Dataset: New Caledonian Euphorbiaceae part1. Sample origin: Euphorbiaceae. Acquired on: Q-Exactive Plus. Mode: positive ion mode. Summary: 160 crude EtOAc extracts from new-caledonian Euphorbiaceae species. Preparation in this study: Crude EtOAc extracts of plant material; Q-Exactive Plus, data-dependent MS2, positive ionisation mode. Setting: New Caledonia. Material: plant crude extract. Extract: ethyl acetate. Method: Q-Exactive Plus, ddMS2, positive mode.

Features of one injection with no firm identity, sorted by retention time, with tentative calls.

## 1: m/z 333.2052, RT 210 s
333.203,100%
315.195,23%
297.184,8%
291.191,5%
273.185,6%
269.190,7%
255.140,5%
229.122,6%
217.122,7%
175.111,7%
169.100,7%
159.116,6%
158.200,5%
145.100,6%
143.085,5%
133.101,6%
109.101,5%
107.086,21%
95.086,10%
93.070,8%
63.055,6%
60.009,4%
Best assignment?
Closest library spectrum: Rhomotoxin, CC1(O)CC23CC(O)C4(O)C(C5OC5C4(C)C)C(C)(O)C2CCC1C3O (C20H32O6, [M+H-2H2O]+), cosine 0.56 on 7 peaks; too weak to name it. No confident formula. Low-mass fragments fit 143.085 C11H11+, 109.101 C8H13+, 107.086 C8H11+, 95.086 C7H11+, 93.070 C7H9+.

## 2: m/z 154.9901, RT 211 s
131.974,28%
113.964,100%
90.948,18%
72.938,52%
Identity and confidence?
Likely inorganic or metal-containing ion.

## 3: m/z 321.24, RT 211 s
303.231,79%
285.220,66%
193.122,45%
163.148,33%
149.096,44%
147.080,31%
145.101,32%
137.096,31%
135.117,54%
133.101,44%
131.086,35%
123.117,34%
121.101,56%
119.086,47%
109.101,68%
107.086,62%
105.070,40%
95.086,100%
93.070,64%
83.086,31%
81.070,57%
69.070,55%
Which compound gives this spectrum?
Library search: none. No confident formula. Low-mass fragments fit 119.086 C9H11+, 109.101 C8H13+, 107.086 C8H11+, 105.070 C8H9+, 95.086 C7H11+, 93.070 C7H9+, 83.086 C6H11+, 81.070 C6H9+, 69.070 C5H9+.

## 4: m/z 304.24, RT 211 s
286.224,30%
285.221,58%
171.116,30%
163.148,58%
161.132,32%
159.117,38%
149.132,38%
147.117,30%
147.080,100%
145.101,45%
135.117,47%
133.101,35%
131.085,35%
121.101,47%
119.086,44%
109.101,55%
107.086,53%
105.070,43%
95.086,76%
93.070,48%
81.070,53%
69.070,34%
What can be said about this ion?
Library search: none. No confident formula. Low-mass fragments fit 163.148 C12H19+, 161.132 C12H17+, 159.117 C12H15+, 149.132 C11H17+, 145.101 C11H13+, 131.085 C10H11+, 119.086 C9H11+, 109.101 C8H13+, 107.086 C8H11+, 105.070 C8H9+, 95.086 C7H11+, 93.070 C7H9+, 81.070 C6H9+, 69.070 C5H9+.

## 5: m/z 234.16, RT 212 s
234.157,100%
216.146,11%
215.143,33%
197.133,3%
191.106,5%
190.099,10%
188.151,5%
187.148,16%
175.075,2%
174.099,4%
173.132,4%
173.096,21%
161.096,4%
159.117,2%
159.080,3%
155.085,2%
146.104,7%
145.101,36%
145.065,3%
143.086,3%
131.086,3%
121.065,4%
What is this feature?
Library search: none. No confident formula. Low-mass fragments fit 159.117 C12H15+, 145.101 C11H13+, 143.086 C11H11+, 131.086 C10H11+, 121.065 C8H9O+.

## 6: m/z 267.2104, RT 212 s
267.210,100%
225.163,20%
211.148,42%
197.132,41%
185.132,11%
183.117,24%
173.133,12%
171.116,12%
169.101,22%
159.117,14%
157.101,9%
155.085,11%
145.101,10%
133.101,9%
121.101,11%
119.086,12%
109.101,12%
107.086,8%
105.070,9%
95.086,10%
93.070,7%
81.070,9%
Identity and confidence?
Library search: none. No confident formula. Low-mass fragments fit 173.133 C13H17+, 169.101 C13H13+, 159.117 C12H15+, 157.101 C12H13+, 155.085 C12H11+, 145.101 C11H13+, 119.086 C9H11+, 109.101 C8H13+, 107.086 C8H11+, 105.070 C8H9+, 95.086 C7H11+, 93.070 C7H9+, 81.070 C6H9+.

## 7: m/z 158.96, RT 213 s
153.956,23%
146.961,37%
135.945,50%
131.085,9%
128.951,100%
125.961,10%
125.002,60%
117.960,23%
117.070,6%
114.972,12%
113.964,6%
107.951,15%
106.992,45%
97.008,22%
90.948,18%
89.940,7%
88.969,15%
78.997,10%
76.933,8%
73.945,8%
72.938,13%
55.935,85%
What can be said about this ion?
Likely inorganic or metal-containing ion.

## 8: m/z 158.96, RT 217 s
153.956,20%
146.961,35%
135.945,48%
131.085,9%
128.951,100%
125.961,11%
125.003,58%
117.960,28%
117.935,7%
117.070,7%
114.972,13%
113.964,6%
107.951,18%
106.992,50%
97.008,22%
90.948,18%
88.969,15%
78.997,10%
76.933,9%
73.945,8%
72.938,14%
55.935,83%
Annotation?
Likely inorganic or metal-containing ion.

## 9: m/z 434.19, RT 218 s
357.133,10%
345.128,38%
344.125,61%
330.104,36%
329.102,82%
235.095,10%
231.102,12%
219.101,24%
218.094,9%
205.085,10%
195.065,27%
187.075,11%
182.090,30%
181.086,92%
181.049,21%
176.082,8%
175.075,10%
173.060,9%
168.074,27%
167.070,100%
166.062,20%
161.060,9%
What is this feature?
Ion C23H29O8+, likely [M+H]+ of C23H28O8; structure open. What was isolated is the M+1 isotope of that ion.

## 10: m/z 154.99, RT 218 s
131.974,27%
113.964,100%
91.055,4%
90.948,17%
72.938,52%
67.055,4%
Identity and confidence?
Likely inorganic or metal-containing ion.

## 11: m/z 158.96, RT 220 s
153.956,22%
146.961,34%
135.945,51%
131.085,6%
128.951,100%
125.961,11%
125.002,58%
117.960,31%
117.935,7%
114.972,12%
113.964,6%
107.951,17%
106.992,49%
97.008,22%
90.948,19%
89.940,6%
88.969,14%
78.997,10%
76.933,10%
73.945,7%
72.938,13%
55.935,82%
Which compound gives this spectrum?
Likely inorganic or metal-containing ion.

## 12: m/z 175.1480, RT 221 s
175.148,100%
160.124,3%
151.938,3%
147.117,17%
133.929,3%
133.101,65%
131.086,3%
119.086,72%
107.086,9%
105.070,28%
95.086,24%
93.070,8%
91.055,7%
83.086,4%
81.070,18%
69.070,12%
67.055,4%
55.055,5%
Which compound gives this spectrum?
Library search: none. No confident formula. Low-mass fragments fit 119.086 C9H11+, 107.086 C8H11+, 105.070 C8H9+, 95.086 C7H11+, 93.070 C7H9+, 91.055 C7H7+, 81.070 C6H9+, 69.070 C5H9+, 67.055 C5H7+, 55.055 C4H7+.

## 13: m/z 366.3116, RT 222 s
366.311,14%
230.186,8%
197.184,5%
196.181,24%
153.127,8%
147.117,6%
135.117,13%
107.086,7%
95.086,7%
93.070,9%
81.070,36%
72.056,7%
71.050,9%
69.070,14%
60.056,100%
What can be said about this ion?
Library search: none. No confident formula. Low-mass fragments fit 153.127 C10H17O+, 107.086 C8H11+, 95.086 C7H11+, 93.070 C7H9+, 81.070 C6H9+, 71.050 C4H7O+, 69.070 C5H9+.

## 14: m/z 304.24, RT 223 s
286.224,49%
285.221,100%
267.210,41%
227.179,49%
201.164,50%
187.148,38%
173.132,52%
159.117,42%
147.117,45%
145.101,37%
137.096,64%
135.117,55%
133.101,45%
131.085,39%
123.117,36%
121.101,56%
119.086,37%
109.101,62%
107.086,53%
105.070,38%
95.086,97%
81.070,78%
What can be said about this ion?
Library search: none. No confident formula. Low-mass fragments fit 173.132 C13H17+, 159.117 C12H15+, 145.101 C11H13+, 137.096 C9H13O+, 131.085 C10H11+, 119.086 C9H11+, 109.101 C8H13+, 107.086 C8H11+, 105.070 C8H9+, 95.086 C7H11+, 81.070 C6H9+.

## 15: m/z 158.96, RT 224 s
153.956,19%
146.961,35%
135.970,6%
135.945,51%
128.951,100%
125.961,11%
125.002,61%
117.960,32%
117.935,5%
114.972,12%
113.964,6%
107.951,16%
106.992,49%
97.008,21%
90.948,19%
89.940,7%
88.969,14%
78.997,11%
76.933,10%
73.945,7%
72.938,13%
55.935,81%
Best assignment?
Likely inorganic or metal-containing ion.

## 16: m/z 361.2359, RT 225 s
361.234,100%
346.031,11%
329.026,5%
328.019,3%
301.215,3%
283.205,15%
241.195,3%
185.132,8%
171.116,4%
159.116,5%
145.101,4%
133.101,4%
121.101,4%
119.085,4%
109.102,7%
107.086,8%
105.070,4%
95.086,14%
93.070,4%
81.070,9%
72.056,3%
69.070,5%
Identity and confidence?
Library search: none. No confident formula. Low-mass fragments fit 171.116 C13H15+, 159.116 C12H15+, 145.101 C11H13+, 119.085 C9H11+, 109.102 C8H13+, 107.086 C8H11+, 105.070 C8H9+, 95.086 C7H11+, 93.070 C7H9+, 81.070 C6H9+, 72.056 C2H6N3+, 69.070 C5H9+.

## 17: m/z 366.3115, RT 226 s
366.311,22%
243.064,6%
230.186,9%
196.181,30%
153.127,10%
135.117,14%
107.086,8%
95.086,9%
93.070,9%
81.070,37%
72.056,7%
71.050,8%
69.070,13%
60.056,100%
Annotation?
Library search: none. No confident formula. Low-mass fragments fit 107.086 C8H11+, 95.086 C7H11+, 93.070 C7H9+, 81.070 C6H9+, 71.050 C4H7O+, 69.070 C5H9+.

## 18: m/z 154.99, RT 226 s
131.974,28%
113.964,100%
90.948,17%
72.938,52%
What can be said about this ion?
Likely inorganic or metal-containing ion.

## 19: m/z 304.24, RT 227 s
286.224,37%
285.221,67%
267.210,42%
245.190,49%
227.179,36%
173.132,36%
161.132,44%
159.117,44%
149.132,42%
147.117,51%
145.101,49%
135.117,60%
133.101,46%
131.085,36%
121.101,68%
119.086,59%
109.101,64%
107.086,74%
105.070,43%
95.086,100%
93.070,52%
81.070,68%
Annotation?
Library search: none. No confident formula. Low-mass fragments fit 173.132 C13H17+, 161.132 C12H17+, 159.117 C12H15+, 149.132 C11H17+, 145.101 C11H13+, 131.085 C10H11+, 119.086 C9H11+, 109.101 C8H13+, 107.086 C8H11+, 105.070 C8H9+, 95.086 C7H11+, 93.070 C7H9+, 81.070 C6H9+.

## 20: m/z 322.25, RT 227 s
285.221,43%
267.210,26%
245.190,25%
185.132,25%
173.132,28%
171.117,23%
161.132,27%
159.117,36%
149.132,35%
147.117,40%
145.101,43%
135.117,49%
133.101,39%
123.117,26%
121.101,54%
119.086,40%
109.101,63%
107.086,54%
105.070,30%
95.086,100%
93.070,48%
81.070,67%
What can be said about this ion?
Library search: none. No confident formula. Low-mass fragments fit 173.132 C13H17+, 171.117 C13H15+, 161.132 C12H17+, 159.117 C12H15+, 149.132 C11H17+, 145.101 C11H13+, 119.086 C9H11+, 109.101 C8H13+, 107.086 C8H11+, 105.070 C8H9+, 95.086 C7H11+, 93.070 C7H9+, 81.070 C6H9+.

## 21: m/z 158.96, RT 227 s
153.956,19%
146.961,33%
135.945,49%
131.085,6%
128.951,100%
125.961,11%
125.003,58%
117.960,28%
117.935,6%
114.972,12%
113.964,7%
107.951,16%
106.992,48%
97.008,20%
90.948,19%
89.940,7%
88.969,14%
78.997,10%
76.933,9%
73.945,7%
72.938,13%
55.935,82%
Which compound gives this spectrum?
Likely inorganic or metal-containing ion.

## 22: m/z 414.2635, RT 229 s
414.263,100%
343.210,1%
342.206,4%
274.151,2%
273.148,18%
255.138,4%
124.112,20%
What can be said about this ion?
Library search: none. No confident formula. Low-mass fragments fit 124.112 C8H14N+.
